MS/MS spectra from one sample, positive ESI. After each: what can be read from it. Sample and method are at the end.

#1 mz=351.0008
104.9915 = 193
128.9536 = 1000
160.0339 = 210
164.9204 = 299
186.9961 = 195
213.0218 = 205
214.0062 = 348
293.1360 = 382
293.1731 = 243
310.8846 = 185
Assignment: Reads as salt cluster ion (C8H12O8Na5+). A better scan would help confirm this. Confidence 0.95. RT = 3.4 min

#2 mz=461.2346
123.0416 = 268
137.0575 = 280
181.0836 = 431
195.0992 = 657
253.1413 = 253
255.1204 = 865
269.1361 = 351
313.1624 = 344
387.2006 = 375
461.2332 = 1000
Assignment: Formula: undetermined. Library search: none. RT = 4.9 min

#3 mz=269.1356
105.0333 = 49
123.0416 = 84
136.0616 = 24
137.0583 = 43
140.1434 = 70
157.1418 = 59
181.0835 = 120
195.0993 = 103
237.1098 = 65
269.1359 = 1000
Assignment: Losses from the precursor: CH4O to 237.1098. Formula: undetermined. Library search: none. RT = 4.3 min

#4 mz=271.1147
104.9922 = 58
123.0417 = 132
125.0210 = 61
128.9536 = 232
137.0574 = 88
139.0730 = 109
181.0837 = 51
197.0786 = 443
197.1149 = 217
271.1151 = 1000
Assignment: Losses from the precursor: C2H2O3 to 197.1149, C5H8O4 to 139.0730. Formula: undetermined. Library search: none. RT = 3.4 min

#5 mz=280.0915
95.0852 = 158 <C7H11+ (CH9NNaO6P lost)>
104.1068 = 261 <C5H14NO+ (C3H6NaO5P lost)>
109.1012 = 152 <C8H13+ (H7NNaO6P lost)>
123.1169 = 103
128.9535 = 333
175.1490 = 84
221.0188 = 1000 <C5H11NaO6P+ (C3H9N lost)>
245.2265 = 423
263.2372 = 422
280.0956 = 279
Assignment: Tentatively Glycero-3-phosphocholine, C[N+](C)(C)CCOP(=O)([O-])OCC(O)CO (C8H20NO6P, [M+Na]+). Class: Glycerophospholipids. A better scan would help confirm this. Confidence 0.59. RT = 3.4 min.
Ranked candidates for C8H20NO6P [M+Na]+: Glycero-3-phosphocholine, C[N+](C)(C)CCOP(=O)([O-])OCC(O)CO 59%; beta-glycerylphosphocholine, C[N+](C)(C)CCOP(=O)([O-])OC(CO)CO 16%; none of these 25%

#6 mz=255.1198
123.0417 = 329 <C5H8NaO2+ (C6H12O3 lost)>
123.1168 = 56 <C9H15+ (C2H5NaO5 lost)>
137.0574 = 50 <C6H10NaO2+ (C5H10O3 lost)>
138.0653 = 52
140.1434 = 84
181.0836 = 1000 <C8H14NaO3+ (C3H6O2 lost)>
195.1382 = 127
197.0787 = 49 <C8H14NaO4+ (C3H6O lost)>
197.1150 = 55 <C9H18NaO3+ (C2H2O2 lost)>
255.1205 = 942 <C11H20NaO5+ (precursor)>
Assignment: Tentative composition C11H20NaO5+. Confidence 0.65. RT = 4.1 min

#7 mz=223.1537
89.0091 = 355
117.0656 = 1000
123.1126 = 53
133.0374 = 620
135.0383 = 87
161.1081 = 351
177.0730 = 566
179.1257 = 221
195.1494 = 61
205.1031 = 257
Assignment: Composition C10H23O5+; not identified further. A better scan would help confirm this. Much of the strong signal is not assigned to this ion. RT = 4.0 min

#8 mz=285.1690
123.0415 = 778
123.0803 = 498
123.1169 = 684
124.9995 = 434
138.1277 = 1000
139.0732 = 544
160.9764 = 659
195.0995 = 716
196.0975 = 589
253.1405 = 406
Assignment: Composition C15H25O5+; not identified further. A better scan would help confirm this. RT = 4.9 min

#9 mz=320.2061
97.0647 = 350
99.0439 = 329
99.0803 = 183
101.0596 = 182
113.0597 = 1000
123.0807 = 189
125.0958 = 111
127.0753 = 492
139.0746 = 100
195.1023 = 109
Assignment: Formula candidates: C15H30NO6+ (68% of fragment height). Under C15H30NO6+: fragment formulas: 139.0746 C8H11O2+, 127.0753 C7H11O2+, 125.0958 C8H13O+, 123.0807 C8H11O+, 113.0597 C6H9O2+, 101.0596 C5H9O2+, 99.0803 C6H11O+, 99.0439 C5H7O2+, 97.0647 C6H9O+. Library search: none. RT = 4.3 min

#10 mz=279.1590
109.1006 = 186 <C8H13+ (C8H10O4 lost)>
116.9231 = 112
149.0234 = 1000 <C8H5O3+ (C8H18O lost)>
170.0496 = 111
236.8382 = 209
237.8709 = 271
261.2204 = 168
279.1606 = 192 <C16H23O4+ (precursor)>
Assignment: Tentative composition C16H23O4+. Class: Benzene and substituted derivatives. Confidence 0.62. RT = 2.1 min.
Ranked candidates for C16H22O4 [M+H]+: Dibutyl phthalate, CCCCOC(=O)c1ccccc1C(=O)OCCCC 30%; none of these 70%

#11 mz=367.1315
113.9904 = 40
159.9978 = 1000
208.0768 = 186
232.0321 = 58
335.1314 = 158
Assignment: Tentatively COC(=O)C(NC(=O)Cc1ccccc1)C1NC(C(=O)O)C(C)(C)S1 (C17H22N2O5S, [M+H]+). A better scan would help confirm this. Confidence 0.67. RT = 3.8 min.
Ranked candidates for C17H22N2O5S [M+H]+: COC(=O)C(NC(=O)Cc1ccccc1)C1NC(C(=O)O)C(C)(C)S1 67%; none of these 33%

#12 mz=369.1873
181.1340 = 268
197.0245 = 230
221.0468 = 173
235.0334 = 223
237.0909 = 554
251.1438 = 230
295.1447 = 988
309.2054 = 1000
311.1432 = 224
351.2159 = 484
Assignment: Tentative composition C17H30NaO7+. A better scan would help confirm this. Much of the strong signal is not assigned to this ion. RT = 4.8 min

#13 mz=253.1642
103.0752 = 1000 <C5H11O2+ (C6H14O4 lost)>
123.1168 = 74 <C9H15+ (C2H10O6 lost)>
133.0860 = 579 <C6H13O3+ (C5H12O3 lost)>
140.1435 = 33
147.1017 = 309 <C7H15O3+ (C4H10O3 lost)>
165.1122 = 33
177.1123 = 110 <C8H17O4+ (C3H8O2 lost)>
180.1021 = 51
195.0997 = 38
209.1387 = 50 <C9H21O5+ (C2H4O lost)>
Assignment: Tentatively 2,5,8,11,14-Pentaoxahexadecan-16-ol, COCCOCCOCCOCCOCCO (C11H24O6, [M+H]+). Class: Organooxygen compounds. Confidence 0.61. RT = 3.8 min.
Ranked candidates for C11H24O6 [M+H]+: 2,5,8,11,14-Pentaoxahexadecan-16-ol, COCCOCCOCCOCCOCCO 61%; none of these 39%

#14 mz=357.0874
181.0739 = 150 <C10H10N2Na+ (C6H8O4S lost)>
182.0249 = 416 <C6H9NNaO2S+ (C10H9NO2 lost)>
198.0527 = 605 <C10H9NNaO2+ (C6H9NO2S lost)>
239.0795 = 109 <C12H12N2NaO2+ (C4H6O2S lost)>
253.1311 = 70 <C14H18N2NaO+ (C2O3S lost)>
261.0218 = 442 <C13H9O4S+ (C3H9N2Na lost)>
262.0250 = 1000
263.0156 = 452
275.1021 = 60 <C14H15N2O4+ (C2H3NaS lost)>
313.0984 = 82 <C15H18N2NaO2S+ (CO2 lost)>
Assignment: Composition C16H18N2NaO4S+; not identified further. Class: Peptidomimetics. Confidence 0.95. RT = 2.7 min

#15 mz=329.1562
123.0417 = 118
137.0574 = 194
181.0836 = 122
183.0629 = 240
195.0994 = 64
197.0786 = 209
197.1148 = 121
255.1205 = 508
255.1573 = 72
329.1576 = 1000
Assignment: Losses from the precursor: C2H2O3 to 255.1573, C5H8O4 to 197.1148. Formula candidates: C14H26NaO7+ (100% of fragment height). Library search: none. RT = 4.2 min

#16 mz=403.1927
123.0418 = 875 <C5H8NaO2+>
137.0575 = 625 <C6H10NaO2+>
181.0836 = 528 <C8H14NaO3+>
183.0630 = 404 <C7H12NaO4+>
195.0993 = 394 <C9H16NaO3+>
197.0786 = 980 <C8H14NaO4+>
211.0945 = 274 <C9H16NaO4+ (C8H16O5 lost)>
255.1205 = 1000 <C11H20NaO5+ (C6H12O4 lost)>
271.1150 = 299 <C11H20NaO6+ (C6H12O3 lost)>
329.1576 = 415 <C14H26NaO7+ (C3H6O2 lost)>
Assignment: Ion C17H32NaO9+, likely [M+Na]+ of C17H32O9; structure open. Confidence 0.77. RT = 4.5 min

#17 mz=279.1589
119.0859 = 190 <C9H11+ (C7H12O4 lost)>
149.0233 = 1000 <C8H5O3+ (C8H18O lost)>
195.9817 = 163
248.9743 = 474
262.2269 = 213
264.0060 = 177
273.9424 = 163
Assignment: Ion C16H23O4+, likely [M+H]+ of C16H22O4; structure open. Class: Benzene and substituted derivatives. Confidence 0.86. RT = 3.7 min.
Ranked candidates for C16H22O4 [M+H]+: Dibutyl phthalate, CCCCOC(=O)c1ccccc1C(=O)OCCCC 30%; none of these 70%

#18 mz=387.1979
123.0418 = 142 <C5H8NaO2+>
137.0575 = 135 <C6H10NaO2+>
181.0837 = 336 <C8H14NaO3+>
183.0629 = 196 <C7H12NaO4+>
195.0994 = 484 <C9H16NaO3+ (C8H16O5 lost)>
239.1256 = 136 <C11H20NaO4+ (C6H12O4 lost)>
253.1414 = 167 <C12H22NaO4+ (C5H10O4 lost)>
255.1205 = 305 <C11H20NaO5+ (C6H12O3 lost)>
313.1625 = 423 <C14H26NaO6+ (C3H6O2 lost)>
387.1998 = 1000 <C17H32NaO8+ (precursor)>
Assignment: Ion C17H32NaO8+, likely [M+Na]+ of C17H32O8; structure open. Confidence 0.86. RT = 3.3 min

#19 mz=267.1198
123.0419 = 13 <C5H8NaO2+ (C7H12O3 lost)>
133.0855 = 13 <C6H13O3+ (C6H7NaO2 lost)>
136.0618 = 35
169.0861 = 18 <C9H13O3+ (C3H7NaO2 lost)>
179.1040 = 58 <C9H16NaO2+ (C3H4O3 lost)>
193.0835 = 49 <C9H14NaO3+ (C3H6O2 lost)>
209.0784 = 130 <C9H14NaO4+ (C3H6O lost)>
209.1160 = 13
249.1101 = 30 <C12H18NaO4+ (H2O lost)>
267.1203 = 1000 <C12H20NaO5+ (precursor)>
Assignment: Ion C12H20NaO5+, likely [M+Na]+ of C12H20O5; structure open. Confidence 0.70. RT = 3.4 min

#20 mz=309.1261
128.0529 = 218 <C6H10NS+ (C9H11NO3 lost)>
136.0757 = 102 <C8H10NO+ (C7H11NO2S lost)>
146.0635 = 41 <C6H12NOS+ (C9H9NO2 lost)>
174.0584 = 1000 <C7H12NO2S+ (C8H9NO lost)>
177.1022 = 161 <C10H13N2O+ (C5H8O2S lost)>
189.0693 = 35
190.0731 = 31
191.0647 = 45 <C10H11N2S+ (C5H10O3 lost)>
263.1214 = 223 <C14H19N2OS+ (CH2O2 lost)>
309.1270 = 686 <C15H21N2O3S+ (precursor)>
Assignment: Likely benzylpenilloic acid, CC1(C)SC(CNC(=O)Cc2ccccc2)NC1C(=O)O (C15H20N2O3S, [M+H]+). Class: Carboxylic acids and derivatives. Confidence 0.78. RT = 2.9 min.
Ranked candidates for C15H20N2O3S [M+H]+: benzylpenilloic acid, CC1(C)SC(CNC(=O)Cc2ccccc2)NC1C(=O)O 78%; none of these 22%

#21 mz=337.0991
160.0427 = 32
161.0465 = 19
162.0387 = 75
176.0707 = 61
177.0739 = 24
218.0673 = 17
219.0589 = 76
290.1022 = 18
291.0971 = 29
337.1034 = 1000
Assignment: Formula candidates: C16H18FN2O3S+ (78% of fragment height). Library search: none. RT = 2.9 min

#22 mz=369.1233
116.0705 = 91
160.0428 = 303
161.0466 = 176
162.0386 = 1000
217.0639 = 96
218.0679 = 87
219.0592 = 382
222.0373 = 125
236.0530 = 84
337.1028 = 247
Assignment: By mass alone: 116.0705 C5H10NO2+. Formula: undetermined. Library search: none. RT = 2.9 min

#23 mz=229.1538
96.0803 = 128 <C6H10N+ (C5H11NO3 lost)>
102.0909 = 103 <C5H12NO+ (C6H9NO2 lost)>
123.1167 = 88 <C9H15+ (C2H6N2O3 lost)>
127.0389 = 306 <C6H7O3+ (C5H14N2 lost)>
154.1231 = 92 <C9H16NO+ (C2H5NO2 lost)>
155.0704 = 1000 <C8H11O3+ (C3H10N2 lost)>
169.1337 = 270 <C9H17N2O+ (C2H4O2 lost)>
187.1120 = 78
201.1282 = 106
211.1895 = 74
Assignment: Composition C11H21N2O3+; not identified further. A better scan would help confirm this. Confidence 0.91. RT = 4.9 min

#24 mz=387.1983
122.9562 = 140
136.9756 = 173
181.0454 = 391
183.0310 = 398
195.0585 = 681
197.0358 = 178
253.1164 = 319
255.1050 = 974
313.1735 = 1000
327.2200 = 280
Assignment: Tentative composition C17H32NaO8+. A better scan would help confirm this. Much of the strong signal is not assigned to this ion. RT = 4.4 min

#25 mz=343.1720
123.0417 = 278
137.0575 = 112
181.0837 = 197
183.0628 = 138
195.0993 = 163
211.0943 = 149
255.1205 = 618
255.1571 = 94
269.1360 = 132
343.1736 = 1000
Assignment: Formula candidates: C15H28NaO7+ (98% of fragment height). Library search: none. RT = 4.4 min

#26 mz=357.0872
181.0738 = 228 <C10H10N2Na+ (C6H8O4S lost)>
182.0247 = 612 <C6H9NNaO2S+ (C10H9NO2 lost)>
198.0526 = 1000 <C10H9NNaO2+ (C6H9NO2S lost)>
239.0793 = 137 <C12H12N2NaO2+ (C4H6O2S lost)>
253.1312 = 70 <C14H18N2NaO+ (C2O3S lost)>
262.0248 = 50
285.1033 = 46 <C14H18N2NaOS+ (C2O3 lost)>
313.0980 = 167 <C15H18N2NaO2S+ (CO2 lost)>
329.0928 = 37
357.0890 = 409 <C16H18N2NaO4S+ (precursor)>
Assignment: Likely Penicillin G, CC1(C)SC2C(NC(=O)Cc3ccccc3)C(=O)N2C1C(=O)O or a close isomer (C16H18N2O4S, [M+Na]+). Class: Peptidomimetics. Confidence 0.89. RT = 3.8 min.
Ranked candidates for C16H18N2O4S [M+Na]+: Penicillin G, CC1(C)SC2C(NC(=O)Cc3ccccc3)C(=O)N2C1C(=O)O 89%; none of these 11%

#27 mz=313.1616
99.0914 = 94
123.0418 = 78 <C5H8NaO2+ (C9H18O4 lost)>
138.0650 = 58
140.1436 = 82
181.0836 = 340 <C8H14NaO3+ (C6H12O3 lost)>
183.0628 = 194 <C7H12NaO4+ (C7H14O2 lost)>
195.0991 = 99 <C9H16NaO3+ (C5H10O3 lost)>
197.0784 = 79 <C8H14NaO4+ (C6H12O2 lost)>
239.1256 = 127 <C11H20NaO4+ (C3H6O2 lost)>
313.1620 = 1000 <C14H26NaO6+ (precursor)>
Assignment: Ion C14H26NaO6+, likely [M+Na]+ of C14H26O6; structure open. Confidence 0.83. RT = 4.8 min

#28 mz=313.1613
123.0416 = 81 <C5H8NaO2+ (C9H18O4 lost)>
128.9534 = 46
138.0648 = 64
160.0347 = 116
176.0657 = 56
181.0835 = 679 <C8H14NaO3+ (C6H12O3 lost)>
183.0627 = 222 <C7H12NaO4+ (C7H14O2 lost)>
195.0989 = 111 <C9H16NaO3+ (C5H10O3 lost)>
255.1200 = 83 <C11H20NaO5+ (C3H6O lost)>
313.1621 = 1000 <C14H26NaO6+ (precursor)>
Assignment: Ion C14H26NaO6+, likely [M+Na]+ of C14H26O6; structure open. Confidence 0.85. RT = 3.4 min

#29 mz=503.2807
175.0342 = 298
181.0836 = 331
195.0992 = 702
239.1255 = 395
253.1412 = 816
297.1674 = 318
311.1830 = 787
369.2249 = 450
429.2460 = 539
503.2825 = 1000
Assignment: Formula candidates: C23H44NaO10+ (94% of fragment height). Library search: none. RT = 3.3 min

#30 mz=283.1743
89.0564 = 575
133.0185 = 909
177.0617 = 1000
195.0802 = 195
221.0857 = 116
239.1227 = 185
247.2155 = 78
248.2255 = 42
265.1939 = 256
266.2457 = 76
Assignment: Composition C12H27O7+; not identified further. A better scan would help confirm this. Much of the strong signal is not assigned to this ion. RT = 3.0 min

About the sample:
Organism or sample type: Homo sapiens
MS platform: LTQ Orbitrap Velos
Time: 0 hours
Treatment: icMERS-CoV infection
Method: lipidomics, positive mode
Material: Calu-3 2B4 cells
Data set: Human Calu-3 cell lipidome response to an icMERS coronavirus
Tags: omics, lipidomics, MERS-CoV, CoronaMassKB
